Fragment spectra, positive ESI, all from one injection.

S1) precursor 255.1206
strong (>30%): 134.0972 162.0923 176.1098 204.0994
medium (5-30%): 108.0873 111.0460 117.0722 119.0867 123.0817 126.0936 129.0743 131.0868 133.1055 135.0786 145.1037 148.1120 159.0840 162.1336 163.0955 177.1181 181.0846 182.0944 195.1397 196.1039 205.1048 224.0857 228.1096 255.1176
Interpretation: Ion formula probably C13H19O5+. This spectrum alone may not be enough to confirm it. Some main peaks are unassigned, so the spectrum may be mixed. Eluted at 3.6 min.

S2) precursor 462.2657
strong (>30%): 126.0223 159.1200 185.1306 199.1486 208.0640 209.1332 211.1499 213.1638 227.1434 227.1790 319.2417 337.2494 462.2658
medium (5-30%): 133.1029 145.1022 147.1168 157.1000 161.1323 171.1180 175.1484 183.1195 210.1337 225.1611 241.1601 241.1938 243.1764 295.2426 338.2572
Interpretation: Ion formula probably C26H40NO4S+. Eluted at 4.0 min.
Assigned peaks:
  462.2658 = precursor
  337.2494 = C24H33O+ (loss of C2H7NO3S)
  319.2417 = C24H31+ (loss of C2H9NO4S)
  243.1764 = C14H27OS+
  241.1938 = C18H25+
  227.1790 = C17H23+
  227.1434 = C16H19O+
  213.1638 = C16H21+
  211.1499 = C13H23S+
  209.1332 = C16H17+
  208.0640 = C7H14NO4S+
  199.1486 = C15H19+
  185.1306 = C14H17+
  183.1195 = C11H19S+
  175.1484 = C13H19+
  171.1180 = C13H15+
  161.1323 = C12H17+
  159.1200 = C9H19S+
  157.1000 = C12H13+
  147.1168 = C11H15+
  145.1022 = C11H13+
  133.1029 = C7H17S+
  126.0223 = C2H8NO3S+

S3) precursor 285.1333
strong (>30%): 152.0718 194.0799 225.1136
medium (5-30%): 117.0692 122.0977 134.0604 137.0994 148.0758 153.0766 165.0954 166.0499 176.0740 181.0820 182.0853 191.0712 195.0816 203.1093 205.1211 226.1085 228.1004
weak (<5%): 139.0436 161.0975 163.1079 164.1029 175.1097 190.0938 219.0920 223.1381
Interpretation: Precursor loses C2H4O2 to 225.1136. Low-mass fragments fit 122.0977 C8H12N+. No confident formula. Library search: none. Eluted at 3.2 min.

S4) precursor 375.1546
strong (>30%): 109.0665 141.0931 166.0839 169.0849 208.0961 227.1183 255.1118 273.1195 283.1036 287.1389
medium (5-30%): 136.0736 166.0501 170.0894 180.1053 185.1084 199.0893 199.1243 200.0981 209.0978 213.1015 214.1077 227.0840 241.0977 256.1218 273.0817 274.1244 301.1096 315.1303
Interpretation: Likely formula C19H22N2O6 ([M+H]+, ion C19H23N2O6+). This scan alone may not settle the call. Eluted at 3.6 min.
Assigned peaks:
  287.1389 = C16H19N2O3+ (loss of C3H4O3)
  255.1118 = C15H15N2O2+ (loss of C4H8O4)
  241.0977 = C14H13N2O2+ (loss of C5H10O4)
  227.1183 = C14H15N2O+ (loss of C5H8O5)
  227.0840 = C18H11+ (loss of CH12N2O6)
  214.1077 = C10H16NO4+ (loss of C9H7NO2)
  213.1015 = C13H13N2O+ (loss of C6H10O5)
  208.0961 = C11H14NO3+ (loss of C8H9NO3)
  199.1243 = C13H15N2+ (loss of C6H8O6)
  185.1084 = C12H13N2+ (loss of C7H10O6)
  169.0849 = C9H13O3+
  166.0501 = C8H8NO3+

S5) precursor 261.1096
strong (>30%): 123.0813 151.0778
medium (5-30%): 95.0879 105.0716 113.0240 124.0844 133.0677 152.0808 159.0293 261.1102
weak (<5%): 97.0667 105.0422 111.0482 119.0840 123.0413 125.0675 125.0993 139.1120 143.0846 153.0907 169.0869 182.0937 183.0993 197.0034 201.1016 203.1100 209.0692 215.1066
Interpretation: Ion formula probably C13H18NaO4+. This ion alone may not settle the call. Eluted at 4.4 min.

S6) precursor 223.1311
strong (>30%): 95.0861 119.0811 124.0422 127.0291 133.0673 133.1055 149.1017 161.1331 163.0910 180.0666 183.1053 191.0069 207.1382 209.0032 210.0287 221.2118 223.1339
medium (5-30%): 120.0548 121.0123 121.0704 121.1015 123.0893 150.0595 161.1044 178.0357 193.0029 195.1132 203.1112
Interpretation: The ion is C13H19O3+. This scan alone may not settle the call. Some main peaks are unassigned, so the spectrum may be mixed. Eluted at 4.7 min.

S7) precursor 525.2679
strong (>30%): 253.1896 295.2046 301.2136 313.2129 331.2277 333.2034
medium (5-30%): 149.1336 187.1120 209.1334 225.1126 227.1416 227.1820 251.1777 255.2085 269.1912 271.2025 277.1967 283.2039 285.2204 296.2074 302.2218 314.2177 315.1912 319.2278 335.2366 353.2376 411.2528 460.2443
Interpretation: Likely formula C27H40O10 ([M+H]+, ion C27H41O10+). Eluted at 3.9 min.
Assigned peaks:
  411.2528 = C26H35O4+ (loss of CH6O6)
  335.2366 = C24H31O+ (loss of C3H10O9)
  333.2034 = C20H29O4+ (loss of C7H12O6)
  331.2277 = C21H31O3+ (loss of C6H10O7)
  319.2278 = C20H31O3+
  313.2129 = C21H29O2+
  301.2136 = C20H29O2+
  295.2046 = C21H27O+
  285.2204 = C20H29O+
  283.2039 = C20H27O+
  277.1967 = C21H25+
  269.1912 = C19H25O+
  255.2085 = C19H27+
  251.1777 = C19H23+
  227.1416 = C16H19O+
  225.1126 = C12H17O4+
  209.1334 = C16H17+
  187.1120 = C13H15O+
  149.1336 = C11H17+
Possible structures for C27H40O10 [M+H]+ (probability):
  CC12CC(=O)C3C(CCC4CC(O)CCC43C)C1CCC2C(=O)COC1OC(C(=O)O)C(O)C(O)C1O, p=0.08
  CC12CC(=O)C3C(CCC4CC(OC5OC(C(=O)O)C(O)C(O)C5O)CCC43C)C1CCC2C(=O)CO, p=0.07
  CC12CCC(=O)CC1CCC1C2CCC2(C)C1CCC2(O)C(=O)COC1OC(C(=O)O)C(O)C(O)C1O (in silico), p=0.03
  none of these, p=0.82

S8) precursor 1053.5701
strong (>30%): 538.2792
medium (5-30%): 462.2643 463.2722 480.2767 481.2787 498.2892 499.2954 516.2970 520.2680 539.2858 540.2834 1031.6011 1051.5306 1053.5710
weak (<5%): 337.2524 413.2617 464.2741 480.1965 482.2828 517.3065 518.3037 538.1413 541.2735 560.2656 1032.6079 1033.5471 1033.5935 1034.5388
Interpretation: The ion is C52H90N2NaO14S2+. Some main peaks are unassigned, so the spectrum may be mixed. Eluted at 4.3 min.

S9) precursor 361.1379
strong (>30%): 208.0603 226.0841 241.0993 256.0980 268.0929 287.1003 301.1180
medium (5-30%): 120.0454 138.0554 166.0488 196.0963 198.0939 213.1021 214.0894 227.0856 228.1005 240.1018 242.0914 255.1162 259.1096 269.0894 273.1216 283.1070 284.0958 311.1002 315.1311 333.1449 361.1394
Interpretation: Likely formula C18H20N2O6 ([M+H]+, ion C18H21N2O6+). Eluted at 3.2 min.
Assigned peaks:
  361.1394 = precursor
  333.1449 = C17H21N2O5+ (loss of CO)
  315.1311 = C17H19N2O4+ (loss of CH2O2)
  311.1002 = C17H15N2O4+ (loss of CH6O2)
  301.1180 = C16H17N2O4+ (loss of C2H4O2)
  287.1003 = C15H15N2O4+ (loss of C3H6O2)
  283.1070 = C16H15N2O3+ (loss of C2H6O3)
  273.1216 = C15H17N2O3+ (loss of C3H4O3)
  259.1096 = C14H15N2O3+ (loss of C4H6O3)
  256.0980 = C15H14NO3+ (loss of C3H7NO3)
  240.1018 = C15H14NO2+ (loss of C3H7NO4)
  228.1005 = C14H14NO2+ (loss of C4H7NO4)
  226.0841 = C14H12NO2+ (loss of C4H9NO4)
  213.1021 = C13H13N2O+ (loss of C5H8O5)
  208.0603 = C10H10NO4+ (loss of C8H11NO2)
  196.0963 = C10H14NO3+ (loss of C8H7NO3)
  166.0488 = C8H8NO3+ (loss of C10H13NO3)
  138.0554 = C7H8NO2+
  120.0454 = C7H6NO+

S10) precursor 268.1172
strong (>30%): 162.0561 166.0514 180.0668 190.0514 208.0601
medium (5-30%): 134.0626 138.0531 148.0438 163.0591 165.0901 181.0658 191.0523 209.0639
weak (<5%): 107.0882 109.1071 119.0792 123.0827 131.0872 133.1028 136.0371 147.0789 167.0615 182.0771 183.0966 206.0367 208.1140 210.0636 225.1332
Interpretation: Likely formula C13H17NO5 ([M+H]+, ion C13H18NO5+). Eluted at 4.2 min.
Assigned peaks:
  208.0601 = C10H10NO4+ (loss of C3H8O)
  180.0668 = C9H10NO3+ (loss of C4H8O2)
  165.0901 = C10H13O2+ (loss of C3H5NO3)
  162.0561 = C9H8NO2+ (loss of C4H10O3)

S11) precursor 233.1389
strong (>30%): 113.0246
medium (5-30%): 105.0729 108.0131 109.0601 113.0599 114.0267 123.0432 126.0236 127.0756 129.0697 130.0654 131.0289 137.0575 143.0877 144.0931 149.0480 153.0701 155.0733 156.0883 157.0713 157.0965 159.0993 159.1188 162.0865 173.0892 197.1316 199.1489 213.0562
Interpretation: Ion formula probably C11H21O5+. Some main peaks are unassigned, so the spectrum may be mixed. Eluted at 4.2 min.

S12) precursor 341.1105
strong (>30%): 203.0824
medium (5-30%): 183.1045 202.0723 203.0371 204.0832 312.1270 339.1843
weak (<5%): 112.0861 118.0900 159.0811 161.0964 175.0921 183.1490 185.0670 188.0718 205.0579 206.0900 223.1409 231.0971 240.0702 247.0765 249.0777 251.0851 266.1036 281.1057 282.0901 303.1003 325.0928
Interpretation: Likely formula C16H18N2O5 ([M+Na]+, ion C16H18N2NaO5+). This ion alone may not settle the call. Eluted at 3.4 min.
Assigned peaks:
  266.1036 = C13H16NO5+ (loss of C3H2NNa)
  202.0723 = C8H12NO5+ (loss of C8H6NNa)
  185.0670 = C9H10N2NaO+ (loss of C7H8O4)

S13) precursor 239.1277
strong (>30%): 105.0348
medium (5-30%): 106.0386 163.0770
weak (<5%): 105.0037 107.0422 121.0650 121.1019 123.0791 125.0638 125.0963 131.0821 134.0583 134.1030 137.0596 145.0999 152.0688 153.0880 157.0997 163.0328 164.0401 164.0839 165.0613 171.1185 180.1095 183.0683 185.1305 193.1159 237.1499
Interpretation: Ion formula probably C13H19O4+. This scan alone may not settle the call. Eluted at 4.4 min.

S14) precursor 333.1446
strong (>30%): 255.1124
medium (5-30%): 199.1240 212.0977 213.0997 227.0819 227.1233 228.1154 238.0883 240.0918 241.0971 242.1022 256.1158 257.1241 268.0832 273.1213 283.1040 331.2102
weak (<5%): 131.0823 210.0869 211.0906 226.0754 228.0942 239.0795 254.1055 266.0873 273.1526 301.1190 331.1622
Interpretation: Likely formula C17H20N2O5 ([M+H]+, ion C17H21N2O5+). Eluted at 3.7 min.
Assigned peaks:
  301.1190 = C16H17N2O4+ (loss of CH4O)
  273.1213 = C15H17N2O3+ (loss of C2H4O2)
  255.1124 = C15H15N2O2+ (loss of C2H6O3)
  241.0971 = C14H13N2O2+ (loss of C3H8O3)
  239.0795 = C14H11N2O2+ (loss of C3H10O3)
  227.0819 = C13H11N2O2+ (loss of C4H10O3)
  199.1240 = C13H15N2+ (loss of C4H6O5)

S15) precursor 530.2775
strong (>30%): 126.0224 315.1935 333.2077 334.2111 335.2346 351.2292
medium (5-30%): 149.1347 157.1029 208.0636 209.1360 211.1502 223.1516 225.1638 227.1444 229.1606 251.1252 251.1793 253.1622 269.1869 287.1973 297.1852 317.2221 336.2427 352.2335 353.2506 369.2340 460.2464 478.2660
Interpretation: Ion formula probably C26H44NO8S+. Likely class: Steroids and steroid derivatives. Eluted at 3.9 min.
Assigned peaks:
  351.2292 = C24H31O2+ (loss of C2H13NO6S)
  335.2346 = C24H31O+ (loss of C2H13NO7S)
  315.1935 = C20H27O3+
  297.1852 = C17H29O2S+
  251.1793 = C19H23+
  251.1252 = C14H19O4+
  229.1606 = C13H25OS+
  225.1638 = C17H21+
  223.1516 = C14H23S+
  211.1502 = C13H23S+
  209.1360 = C13H21S+
  208.0636 = C7H14NO4S+
  157.1029 = C9H17S+

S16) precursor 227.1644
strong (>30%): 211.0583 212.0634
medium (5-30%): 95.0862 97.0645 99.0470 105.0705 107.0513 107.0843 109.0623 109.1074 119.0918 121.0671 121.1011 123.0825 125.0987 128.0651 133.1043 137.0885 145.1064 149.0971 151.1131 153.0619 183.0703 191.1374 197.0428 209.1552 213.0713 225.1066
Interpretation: Ion formula probably C13H23O3+. Some main peaks are unassigned, so the spectrum may be mixed. Eluted at 4.7 min.

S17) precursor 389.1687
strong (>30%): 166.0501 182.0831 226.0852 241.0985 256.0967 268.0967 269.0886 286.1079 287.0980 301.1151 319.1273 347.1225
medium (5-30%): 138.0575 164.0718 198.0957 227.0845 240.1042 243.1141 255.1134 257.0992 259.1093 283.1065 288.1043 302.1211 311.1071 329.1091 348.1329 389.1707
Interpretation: Ion formula probably C20H25N2O6+. Eluted at 3.9 min.
Assigned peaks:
  389.1707 = precursor
  347.1225 = C17H19N2O6+ (loss of C3H6)
  319.1273 = C16H19N2O5+ (loss of C4H6O)
  301.1151 = C16H17N2O4+ (loss of C4H8O2)
  286.1079 = C16H16NO4+ (loss of C4H9NO2)
  283.1065 = C16H15N2O3+ (loss of C4H10O3)
  268.0967 = C16H14NO3+ (loss of C4H11NO3)
  257.0992 = C12H17O6+ (loss of C8H8N2)
  256.0967 = C15H14NO3+ (loss of C5H11NO3)
  255.1134 = C15H15N2O2+ (loss of C5H10O4)
  243.1141 = C14H15N2O2+ (loss of C6H10O4)
  241.0985 = C14H13N2O2+ (loss of C6H12O4)
  227.0845 = C18H11+ (loss of C2H14N2O6)
  226.0852 = C14H12NO2+ (loss of C6H13NO4)
  198.0957 = C6H16NO6+ (loss of C14H9N)
  166.0501 = C8H8NO3+
  164.0718 = C9H10NO2+

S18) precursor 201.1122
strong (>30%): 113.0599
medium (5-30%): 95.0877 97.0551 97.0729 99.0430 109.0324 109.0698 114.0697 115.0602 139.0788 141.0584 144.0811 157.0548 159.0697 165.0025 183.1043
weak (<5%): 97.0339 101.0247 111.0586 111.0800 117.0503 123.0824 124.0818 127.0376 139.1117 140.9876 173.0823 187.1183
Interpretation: Ion formula probably C10H17O4+. Eluted at 3.5 min.
Assigned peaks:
  127.0376 = C6H7O3+ (loss of C4H10O)
  113.0599 = C6H9O2+ (loss of C4H8O2)
  99.0430 = C5H7O2+ (loss of C5H10O2)

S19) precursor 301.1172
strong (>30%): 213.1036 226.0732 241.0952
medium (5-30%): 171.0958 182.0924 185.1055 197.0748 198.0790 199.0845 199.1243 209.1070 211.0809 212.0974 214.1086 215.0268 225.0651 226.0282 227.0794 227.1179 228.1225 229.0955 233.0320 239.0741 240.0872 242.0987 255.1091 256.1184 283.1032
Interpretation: Likely formula C16H16N2O4 ([M+H]+, ion C16H17N2O4+). Eluted at 3.7 min.
Assigned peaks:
  241.0952 = C14H13N2O2+ (loss of C2H4O2)
  229.0955 = C13H13N2O2+ (loss of C3H4O2)
  227.1179 = C14H15N2O+ (loss of C2H2O3)
  225.0651 = C13H9N2O2+ (loss of C3H8O2)
  213.1036 = C13H13N2O+ (loss of C3H4O3)
  209.1070 = C14H13N2+ (loss of C2H4O4)
  199.1243 = C13H15N2+ (loss of C3H2O4)
  185.1055 = C12H13N2+ (loss of C4H4O4)

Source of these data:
Source given for the study: animalia
Mass spectrometer: maXis
Preparation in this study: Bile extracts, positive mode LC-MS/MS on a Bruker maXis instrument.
Material: bile
Method: positive mode LC-MS/MS, maXis
Data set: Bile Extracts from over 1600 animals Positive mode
